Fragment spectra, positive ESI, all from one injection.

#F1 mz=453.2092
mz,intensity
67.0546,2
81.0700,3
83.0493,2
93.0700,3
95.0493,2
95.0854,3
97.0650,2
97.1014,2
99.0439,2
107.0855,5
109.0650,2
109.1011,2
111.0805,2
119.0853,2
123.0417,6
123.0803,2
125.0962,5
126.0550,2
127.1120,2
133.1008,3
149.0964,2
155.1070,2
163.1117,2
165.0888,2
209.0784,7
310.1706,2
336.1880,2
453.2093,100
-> Best ion formula, uncertain: C21H34NaO9+. Confidence 0.89. Elutes at 4.4 min.
Assigned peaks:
  67.0546: C5H7+
  81.0700: C6H9+
  83.0493: C5H7O+
  93.0700: C7H9+
  95.0493: C6H7O+
  95.0854: C7H11+
  97.0650: C6H9O+
  97.1014: C7H13+
  99.0439: C5H7O2+
  107.0855: C8H11+
  109.0650: C7H9O+
  109.1011: C8H13+
  111.0805: C7H11O+
  119.0853: C9H11+
  123.0417: C5H8NaO2+
  123.0803: C8H11O+
  125.0962: C8H13O+
  127.1120: C8H15O+
  133.1008: C10H13+
  149.0964: C10H13O+
  155.1070: C9H15O2+
  163.1117: C11H15O+
  165.0888: C8H14NaO2+
  209.0784: C9H14NaO4+
  453.2093: C21H34NaO9+ (precursor)

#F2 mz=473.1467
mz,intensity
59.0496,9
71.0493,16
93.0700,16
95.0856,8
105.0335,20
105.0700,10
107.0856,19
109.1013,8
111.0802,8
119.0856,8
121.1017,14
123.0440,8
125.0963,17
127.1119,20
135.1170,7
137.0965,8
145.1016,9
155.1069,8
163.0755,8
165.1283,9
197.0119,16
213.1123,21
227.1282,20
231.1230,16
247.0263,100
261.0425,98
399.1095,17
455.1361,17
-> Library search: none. Candidate ion formulas, none certain: C21H29O10S+ 0.89. The first would be C21H28O10S as [M+H]+. If C21H29O10S+: assigned ions: 455.1361 C21H27O9S+, 399.1095 C18H23O8S+, 261.0425 C10H13O6S+, 247.0263 C9H11O6S+, 231.1230 C11H19O5+, 227.1282 C12H19O4+, 213.1123 C11H17O4+, 197.0119 C5H9O6S+, 165.1283 C11H17O+, 163.0755 C10H11O2+, 155.1069 C9H15O2+, 145.1016 C11H13+, 137.0965 C9H13O+, 135.1170 C10H15+, 127.1119 C8H15O+, 125.0963 C8H13O+, 123.0440 C7H7O2+, 121.1017 C9H13+, 119.0856 C9H11+, 111.0802 C7H11O+, 109.1013 C8H13+, 107.0856 C8H11+, 105.0700 C8H9+, 105.0335 C7H5O+, 95.0856 C7H11+, 93.0700 C7H9+, 71.0493 C4H7O+, 59.0496 C3H7O+. Mass differences fit H2O to 455.1361. Elutes at 4.3 min.

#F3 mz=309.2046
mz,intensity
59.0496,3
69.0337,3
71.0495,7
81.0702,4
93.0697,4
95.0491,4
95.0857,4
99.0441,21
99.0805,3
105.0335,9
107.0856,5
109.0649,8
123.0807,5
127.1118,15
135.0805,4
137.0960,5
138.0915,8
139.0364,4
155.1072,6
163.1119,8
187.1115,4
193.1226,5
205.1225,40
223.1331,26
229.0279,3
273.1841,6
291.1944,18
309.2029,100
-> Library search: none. Candidate ion formulas, none certain: C18H29O4+ 0.79. If C18H29O4+: peaks explained: 291.1944 C18H27O3+, 273.1841 C18H25O2+, 223.1331 C13H19O3+, 205.1225 C13H17O2+, 193.1226 C12H17O2+, 163.1119 C11H15O+, 155.1072 C9H15O2+, 137.0960 C9H13O+, 135.0805 C9H11O+, 127.1118 C8H15O+, 123.0807 C8H11O+, 109.0649 C7H9O+, 107.0856 C8H11+, 105.0335 C7H5O+, 99.0805 C6H11O+, 99.0441 C5H7O2+, 95.0857 C7H11+, 95.0491 C6H7O+, 93.0697 C7H9+, 81.0702 C6H9+, 71.0495 C4H7O+, 69.0337 C4H5O+, 59.0496 C3H7O+. Mass differences fit H2O to 291.1944, 2 H2O to 273.1841. Elutes at 4.3 min.

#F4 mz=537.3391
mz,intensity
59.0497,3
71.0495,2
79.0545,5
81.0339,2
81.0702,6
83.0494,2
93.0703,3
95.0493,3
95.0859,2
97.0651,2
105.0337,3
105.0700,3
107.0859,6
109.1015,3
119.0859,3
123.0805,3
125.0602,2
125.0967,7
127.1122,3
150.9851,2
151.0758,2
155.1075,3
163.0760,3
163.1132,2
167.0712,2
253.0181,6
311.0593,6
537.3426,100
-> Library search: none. No confident formula. Low-mass fragments fit 151.0758 C9H11O2+, 127.1122 C8H15O+, 125.0967 C8H13O+, 125.0602 C7H9O2+, 123.0805 C8H11O+, 119.0859 C9H11+, 109.1015 C8H13+, 107.0859 C8H11+, 105.0700 C8H9+, 97.0651 C6H9O+, 95.0859 C7H11+, 95.0493 C6H7O+, 93.0703 C7H9+, 83.0494 C5H7O+, 81.0702 C6H9+, 81.0339 C5H5O+, 79.0545 C6H7+, 71.0495 C4H7O+, 59.0497 C3H7O+. Elutes at 4.3 min.

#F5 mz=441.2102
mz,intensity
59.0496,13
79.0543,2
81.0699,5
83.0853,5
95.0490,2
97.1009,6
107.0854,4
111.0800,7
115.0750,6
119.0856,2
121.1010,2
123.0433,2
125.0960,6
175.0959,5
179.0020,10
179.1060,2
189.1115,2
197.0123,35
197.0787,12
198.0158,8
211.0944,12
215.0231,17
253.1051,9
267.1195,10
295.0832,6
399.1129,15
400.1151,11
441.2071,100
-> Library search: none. No confident formula. Low-mass fragments fit 125.0960 C8H13O+, 121.1010 C9H13+, 119.0856 C9H11+, 107.0854 C8H11+, 97.1009 C7H13+, 95.0490 C6H7O+, 83.0853 C6H11+, 81.0699 C6H9+, 79.0543 C6H7+, 59.0496 C3H7O+. Elutes at 4.3 min.

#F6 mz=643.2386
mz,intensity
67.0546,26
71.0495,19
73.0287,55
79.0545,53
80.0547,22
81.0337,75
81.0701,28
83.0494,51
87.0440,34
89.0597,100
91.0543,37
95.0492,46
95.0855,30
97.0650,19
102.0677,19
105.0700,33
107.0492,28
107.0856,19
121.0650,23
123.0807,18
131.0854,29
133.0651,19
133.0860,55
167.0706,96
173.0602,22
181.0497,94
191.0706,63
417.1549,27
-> Ion C33H39O13+, likely [M+H]+ of C33H38O13; structure open. A better scan would help confirm this. Confidence 0.73. Elutes at 4.3 min.
Assigned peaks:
  67.0546: C5H7+
  71.0495: C4H7O+
  73.0287: C3H5O2+
  79.0545: C6H7+
  81.0337: C5H5O+
  81.0701: C6H9+
  83.0494: C5H7O+
  87.0440: C4H7O2+
  89.0597: C4H9O2+
  91.0543: C7H7+
  95.0492: C6H7O+
  95.0855: C7H11+
  97.0650: C6H9O+
  105.0700: C8H9+
  107.0492: C7H7O+
  107.0856: C8H11+
  121.0650: C8H9O+
  123.0807: C8H11O+
  131.0854: C10H11+
  133.0651: C9H9O+
  133.0860: C6H13O3+
  167.0706: C9H11O3+
  173.0602: C11H9O2+
  181.0497: C9H9O4+
  191.0706: C11H11O3+
  417.1549: C22H25O8+

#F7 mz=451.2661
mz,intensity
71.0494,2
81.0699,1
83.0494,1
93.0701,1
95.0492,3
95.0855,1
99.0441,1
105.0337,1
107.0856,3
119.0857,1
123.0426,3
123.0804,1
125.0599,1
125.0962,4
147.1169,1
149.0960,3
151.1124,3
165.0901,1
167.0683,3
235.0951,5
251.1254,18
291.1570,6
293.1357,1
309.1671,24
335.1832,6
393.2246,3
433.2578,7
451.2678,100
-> Best ion formula, uncertain: C23H40NaO7+. This spectrum alone may not be enough to confirm it. Confidence 0.69. Elutes at 4.3 min.
Assigned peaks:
  71.0494: C4H7O+
  81.0699: C6H9+
  83.0494: C5H7O+
  93.0701: C7H9+
  95.0492: C6H7O+
  95.0855: C7H11+
  99.0441: C5H7O2+
  105.0337: C7H5O+
  107.0856: C8H11+
  119.0857: C9H11+
  123.0426: C5H8NaO2+
  123.0804: C8H11O+
  125.0599: C7H9O2+
  125.0962: C8H13O+
  147.1169: C11H15+
  149.0960: C10H13O+
  151.1124: C10H15O+
  165.0901: C10H13O2+
  167.0683: C7H12NaO3+
  235.0951: C11H16NaO4+
  251.1254: C12H20NaO4+
  291.1570: C15H24NaO4+
  293.1357: C14H22NaO5+
  309.1671: C15H26NaO5+
  335.1832: C17H28NaO5+
  393.2246: C20H34NaO6+ (C3H6O lost)
  433.2578: C23H38NaO6+ (H2O lost)
  451.2678: C23H40NaO7+ (precursor)

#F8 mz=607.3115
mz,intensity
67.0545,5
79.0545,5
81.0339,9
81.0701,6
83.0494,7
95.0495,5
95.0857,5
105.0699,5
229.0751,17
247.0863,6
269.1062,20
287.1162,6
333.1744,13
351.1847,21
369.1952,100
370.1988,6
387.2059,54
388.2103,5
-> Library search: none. No confident formula. Low-mass fragments fit 105.0699 C8H9+, 95.0495 C6H7O+, 83.0494 C5H7O+, 81.0701 C6H9+, 81.0339 C5H5O+, 79.0545 C6H7+. Elutes at 4.4 min.

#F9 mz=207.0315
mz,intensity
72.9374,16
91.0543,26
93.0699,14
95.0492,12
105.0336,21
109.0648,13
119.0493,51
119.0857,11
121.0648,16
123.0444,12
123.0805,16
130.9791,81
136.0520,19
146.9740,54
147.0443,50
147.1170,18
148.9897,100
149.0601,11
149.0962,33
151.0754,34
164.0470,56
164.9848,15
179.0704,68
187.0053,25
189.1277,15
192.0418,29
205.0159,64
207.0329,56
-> Probably not a sample metabolite as such: iron adduct ion, FeC6H15O4+. A better scan would help confirm this. Confidence 0.90. Elutes at 4.3 min.

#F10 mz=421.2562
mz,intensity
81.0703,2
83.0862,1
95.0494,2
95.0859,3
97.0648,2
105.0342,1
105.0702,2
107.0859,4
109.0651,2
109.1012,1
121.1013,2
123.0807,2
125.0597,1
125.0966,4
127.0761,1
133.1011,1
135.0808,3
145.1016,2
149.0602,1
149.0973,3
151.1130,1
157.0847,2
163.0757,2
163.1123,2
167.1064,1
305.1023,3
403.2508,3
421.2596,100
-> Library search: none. No confident formula. Low-mass fragments fit 163.1123 C11H15O+, 145.1016 C11H13+, 135.0808 C9H11O+, 133.1011 C10H13+, 127.0761 C7H11O2+, 125.0966 C8H13O+, 125.0597 C7H9O2+, 123.0807 C8H11O+, 121.1013 C9H13+, 109.1012 C8H13+, 109.0651 C7H9O+, 107.0859 C8H11+, 105.0702 C8H9+, 97.0648 C6H9O+, 95.0859 C7H11+, 95.0494 C6H7O+, 83.0862 C6H11+, 81.0703 C6H9+. Elutes at 4.3 min.

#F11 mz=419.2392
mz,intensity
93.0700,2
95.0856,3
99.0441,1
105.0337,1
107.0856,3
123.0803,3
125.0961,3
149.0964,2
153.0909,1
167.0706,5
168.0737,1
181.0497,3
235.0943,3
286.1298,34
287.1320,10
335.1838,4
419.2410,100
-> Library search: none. Candidate ion formulas, none certain: C19H35N2O8+ 0.20. Low-mass fragments fit 167.0706 C9H11O3+, 125.0961 C8H13O+, 123.0803 C8H11O+, 107.0856 C8H11+, 95.0856 C7H11+. Elutes at 4.3 min.

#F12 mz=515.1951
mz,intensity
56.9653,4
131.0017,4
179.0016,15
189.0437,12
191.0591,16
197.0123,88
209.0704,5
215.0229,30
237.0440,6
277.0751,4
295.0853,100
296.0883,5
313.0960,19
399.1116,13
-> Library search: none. Candidate ion formulas, none certain: C25H31N4O6S+ 0.11. Elutes at 4.3 min.

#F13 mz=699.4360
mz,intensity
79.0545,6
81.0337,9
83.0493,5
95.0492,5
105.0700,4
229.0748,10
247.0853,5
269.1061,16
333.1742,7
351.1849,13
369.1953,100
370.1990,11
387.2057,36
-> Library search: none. Candidate ion formulas, none certain: C34H69O10P2+ 0.18. Low-mass fragments fit 83.0493 C5H7O+, 81.0337 C5H5O+, 79.0545 C6H7+. Elutes at 4.4 min.

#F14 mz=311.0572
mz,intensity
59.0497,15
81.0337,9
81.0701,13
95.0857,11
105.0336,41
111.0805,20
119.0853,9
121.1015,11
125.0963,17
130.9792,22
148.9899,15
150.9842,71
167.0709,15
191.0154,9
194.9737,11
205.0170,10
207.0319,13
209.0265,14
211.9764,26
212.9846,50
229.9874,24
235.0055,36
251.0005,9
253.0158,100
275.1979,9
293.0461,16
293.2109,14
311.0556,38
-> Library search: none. No confident formula. Mass differences fit H2O to 293.0461. Low-mass fragments fit 167.0709 C9H11O3+, 125.0963 C8H13O+, 121.1015 C9H13+, 119.0853 C9H11+, 111.0805 C7H11O+, 95.0857 C7H11+, 81.0701 C6H9+, 81.0337 C5H5O+, 59.0497 C3H7O+. Elutes at 4.3 min.

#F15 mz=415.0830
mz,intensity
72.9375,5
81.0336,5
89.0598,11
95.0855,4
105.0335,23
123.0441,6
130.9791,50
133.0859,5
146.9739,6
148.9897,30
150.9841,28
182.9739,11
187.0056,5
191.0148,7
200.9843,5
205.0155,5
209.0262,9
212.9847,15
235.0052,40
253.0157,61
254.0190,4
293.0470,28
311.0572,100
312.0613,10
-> Probably not a sample metabolite as such: iron adduct ion, FeC17H26NO5Cl+. Confidence 0.63. Elutes at 4.3 min.

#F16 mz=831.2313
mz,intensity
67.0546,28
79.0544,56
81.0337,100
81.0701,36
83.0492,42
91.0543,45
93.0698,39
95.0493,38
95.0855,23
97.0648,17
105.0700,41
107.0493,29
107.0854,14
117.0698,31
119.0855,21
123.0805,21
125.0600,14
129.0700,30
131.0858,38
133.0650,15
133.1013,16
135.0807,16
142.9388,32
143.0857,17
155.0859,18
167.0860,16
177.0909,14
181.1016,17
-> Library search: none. No confident formula. Low-mass fragments fit 167.0860 C13H11+, 155.0859 C12H11+, 143.0857 C11H11+, 135.0807 C9H11O+, 133.1013 C10H13+, 131.0858 C10H11+, 129.0700 C10H9+, 125.0600 C7H9O2+, 123.0805 C8H11O+, 119.0855 C9H11+, 117.0698 C9H9+, 107.0854 C8H11+, 107.0493 C7H7O+, 105.0700 C8H9+, 97.0648 C6H9O+, 95.0855 C7H11+, 95.0493 C6H7O+, 93.0698 C7H9+, 91.0543 C7H7+, 83.0492 C5H7O+, 81.0701 C6H9+, 81.0337 C5H5O+, 79.0544 C6H7+, 67.0546 C5H7+. Elutes at 4.4 min.

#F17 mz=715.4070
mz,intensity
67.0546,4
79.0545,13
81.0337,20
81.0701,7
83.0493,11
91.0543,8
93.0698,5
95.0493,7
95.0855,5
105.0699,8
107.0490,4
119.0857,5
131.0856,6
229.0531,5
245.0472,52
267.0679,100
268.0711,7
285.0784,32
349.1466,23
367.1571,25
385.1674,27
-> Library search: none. No confident formula. Low-mass fragments fit 131.0856 C10H11+, 105.0699 C8H9+, 95.0493 C6H7O+, 93.0698 C7H9+, 91.0543 C7H7+, 83.0493 C5H7O+, 81.0701 C6H9+, 81.0337 C5H5O+, 79.0545 C6H7+. Elutes at 4.4 min.

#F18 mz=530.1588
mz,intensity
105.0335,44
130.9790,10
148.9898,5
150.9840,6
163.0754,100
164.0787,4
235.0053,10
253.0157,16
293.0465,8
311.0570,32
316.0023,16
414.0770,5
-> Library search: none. Candidate ion formulas, none certain: C25H28N3O8S+ 0.21. Elutes at 4.3 min.

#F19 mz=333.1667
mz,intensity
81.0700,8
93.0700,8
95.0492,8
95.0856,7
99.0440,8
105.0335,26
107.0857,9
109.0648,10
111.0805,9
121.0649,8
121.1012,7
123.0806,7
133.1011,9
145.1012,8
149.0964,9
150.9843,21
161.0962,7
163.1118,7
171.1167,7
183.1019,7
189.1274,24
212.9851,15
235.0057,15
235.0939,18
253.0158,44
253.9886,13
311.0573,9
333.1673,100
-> Best ion formula, uncertain: C17H26NaO5+. Confidence 0.69. Elutes at 4.3 min.
Assigned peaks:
  81.0700: C6H9+
  93.0700: C7H9+
  95.0492: C6H7O+
  95.0856: C7H11+
  99.0440: C5H7O2+
  105.0335: C7H5O+
  107.0857: C8H11+
  109.0648: C7H9O+
  111.0805: C7H11O+
  121.0649: C8H9O+
  121.1012: C9H13+
  123.0806: C8H11O+
  133.1011: C10H13+
  145.1012: C11H13+
  149.0964: C10H13O+
  161.0962: C11H13O+
  163.1118: C11H15O+
  171.1167: C13H15+
  183.1019: C10H15O3+
  189.1274: C13H17O+
  235.0939: C11H16NaO4+ (C6H10O lost)
  333.1673: C17H26NaO5+ (precursor)

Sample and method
Mass spectrometer: Q Exactive
Sample: method: C18 RP-UHPLC Q Exactive positive; run type: blank
Study: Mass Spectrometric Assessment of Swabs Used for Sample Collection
